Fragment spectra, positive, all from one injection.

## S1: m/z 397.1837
> 10 %: 75.0448 [C3H7O2+] 85.1019 [C6H13+] 98.9847 397.1851 [precursor] | ≤ 10 %: 83.0860 [C6H11+] 95.0859 [C7H11+] 97.1020 [C7H13+] 105.0703 [C8H9+] 109.0653 [C7H9O+] 109.1018 [C8H13+] 111.1173 [C8H15+] 119.0863 [C9H11+] 145.1015 [C11H13+] 157.1016 [C12H13+] 171.1172 [C13H15+] 173.0216 173.1328 [C13H17+] 379.1919
Call: Tentative composition C18H30NaO8+. Confidence 0.52. RT = 573 s

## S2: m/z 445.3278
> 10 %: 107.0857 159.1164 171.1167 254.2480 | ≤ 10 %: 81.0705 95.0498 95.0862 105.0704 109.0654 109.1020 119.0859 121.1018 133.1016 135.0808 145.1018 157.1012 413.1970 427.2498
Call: By mass alone: 145.1018 C11H13+, 135.0808 C9H11O+, 133.1016 C10H13+, 121.1018 C9H13+, 119.0859 C9H11+, 109.1020 C8H13+, 109.0654 C7H9O+, 107.0857 C8H11+, 105.0704 C8H9+, 95.0862 C7H11+, 95.0498 C6H7O+, 81.0705 C6H9+. RT = 587 s

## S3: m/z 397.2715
> 10 %: 75.0448 [C3H7O2+] 81.0705 [C6H9+] 83.0863 [C6H11+] 85.1019 [C6H13+] 95.0862 [C7H11+] 97.1016 [C7H13+] 98.9847 [H4O4P+] 105.0704 [C8H9+] 107.0865 [C8H11+] 119.0861 [C9H11+] 133.1017 [C10H13+] 135.0809 [C9H11O+] 157.1017 [C12H13+] 171.1170 [C13H15+] 173.0216 [C3H10O6P+] 173.0965 [C12H13O+] 211.1115 379.3132
Call: Likely the lipid LPA O-16:0 (C19H41O6P, [M+H]+). Confidence 0.75. RT = 592 s

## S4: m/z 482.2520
> 10 %: 81.0706 [C6H9+] 93.0706 [C7H9+] 95.0862 [C7H11+] 97.1018 [C7H13+] 104.1074 107.0860 [C8H11+] 119.0859 [C9H11+] 121.1015 [C9H13+] 125.0964 [C8H13O+] 135.0808 [C9H11O+] 145.0501 [C6H9O4+] 153.0915 [C9H13O2+] 184.0742 [C6H15ClNO3+] 203.1277 [C10H19O4+] 245.0951 [C12H18ClO3+] 263.1047 [C12H20ClO4+] 277.1205 [C13H22ClO4+] 447.2126
Call: Tentative composition C22H41ClNO8+. Confidence 0.53. RT = 610 s

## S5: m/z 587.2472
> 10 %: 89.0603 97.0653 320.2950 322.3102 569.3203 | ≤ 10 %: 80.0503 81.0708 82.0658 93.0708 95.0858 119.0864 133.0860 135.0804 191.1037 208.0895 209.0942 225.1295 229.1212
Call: By mass alone: 97.0653 C6H9O+, 95.0858 C7H11+, 93.0708 C7H9+, 89.0603 C4H9O2+, 82.0658 C5H8N+, 80.0503 C5H6N+. RT = 632 s

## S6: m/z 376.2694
> 10 %: 81.0705 [C6H9+] 83.0862 [C6H11+] 95.0861 [C7H11+] 101.0604 [C5H9O2+] 109.1015 [C8H13+] 113.0602 [C6H9O2+] 123.0806 [C8H11O+] 123.1173 [C9H15+] 125.0966 [C8H13O+] 129.0546 [C6H9O3+] 141.0910 [C8H13O2+] 173.1177 [C9H17O3+] 189.1125 [C9H17O4+] 199.1694 [C12H23O2+] 212.0781 295.1697 295.2265 327.1939
Call: Ion C19H38NO6+, likely [M+NH4]+ of C19H34O6; structure open. Confidence 0.90. RT = 642 s

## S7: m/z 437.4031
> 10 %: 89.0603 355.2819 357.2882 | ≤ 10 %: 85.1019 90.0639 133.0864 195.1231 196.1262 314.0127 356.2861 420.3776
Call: Tentative composition C24H54NO5+. What was isolated is the M+1 isotope of that ion. RT = 712 s

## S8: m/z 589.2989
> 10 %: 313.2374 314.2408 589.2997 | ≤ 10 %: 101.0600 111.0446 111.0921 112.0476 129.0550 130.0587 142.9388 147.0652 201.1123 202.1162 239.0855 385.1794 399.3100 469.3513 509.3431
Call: Mass differences fit SO3 to 509.3431. By mass alone: 129.0550 C6H9O3+, 111.0921 C6H11N2+, 111.0446 C6H7O2+, 101.0600 C5H9O2+. RT = 715 s

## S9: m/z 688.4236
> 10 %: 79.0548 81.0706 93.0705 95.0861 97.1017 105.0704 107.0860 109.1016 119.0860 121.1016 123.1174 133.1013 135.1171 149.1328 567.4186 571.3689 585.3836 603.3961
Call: By mass alone: 149.1328 C11H17+, 135.1171 C10H15+, 133.1013 C10H13+, 123.1174 C9H15+, 121.1016 C9H13+, 119.0860 C9H11+, 109.1016 C8H13+, 107.0860 C8H11+, 105.0704 C8H9+, 97.1017 C7H13+, 95.0861 C7H11+, 93.0705 C7H9+, 81.0706 C6H9+, 79.0548 C6H7+. RT = 723 s

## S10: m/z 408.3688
> 10 %: 85.1020 [C6H13+] 89.0604 133.0861 195.1232 [C8H19O5+] 391.3406 | ≤ 10 %: 83.0863 142.9387 177.1133 213.7516 242.9463 261.0119 295.9757 367.1903 369.0146 377.4260
Call: Tentatively 2-[2-[2-(2-tetradecoxyethoxy)ethoxy]ethoxy]ethanol, CCCCCCCCCCCCCCOCCOCCOCCOCCO or a related isomer (C22H46O5, [M+NH4]+). Confidence 0.65. RT = 741 s.
Chance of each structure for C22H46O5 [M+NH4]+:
  2-[2-[2-(2-tetradecoxyethoxy)ethoxy]ethoxy]ethanol, CCCCCCCCCCCCCCOCCOCCOCCOCCO (0.65)
  none of these (0.35)

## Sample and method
Source given for the study: environmental samples
Mass spectrometer: Q Exactive
Preparation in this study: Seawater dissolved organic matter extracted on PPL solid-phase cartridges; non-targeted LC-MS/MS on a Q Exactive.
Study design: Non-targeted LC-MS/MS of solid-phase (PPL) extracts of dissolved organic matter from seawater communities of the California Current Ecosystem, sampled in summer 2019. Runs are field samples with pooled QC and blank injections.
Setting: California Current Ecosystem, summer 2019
Extract: PPL solid-phase extraction
Material: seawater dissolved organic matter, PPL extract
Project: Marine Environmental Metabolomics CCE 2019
